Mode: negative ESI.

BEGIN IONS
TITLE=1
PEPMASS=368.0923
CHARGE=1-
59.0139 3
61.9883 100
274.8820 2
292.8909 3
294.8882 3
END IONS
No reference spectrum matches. Ranked ion formulas (unconfirmed): C23H14NO4- 0.23. RT 64 s. CE 30.

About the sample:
Organism or sample type: Homo sapiens
Instrument: Thermo Q Exactive Orbitrap
Treatment: ayahuasca
Clinical group: healthy control
Material: blood serum
Run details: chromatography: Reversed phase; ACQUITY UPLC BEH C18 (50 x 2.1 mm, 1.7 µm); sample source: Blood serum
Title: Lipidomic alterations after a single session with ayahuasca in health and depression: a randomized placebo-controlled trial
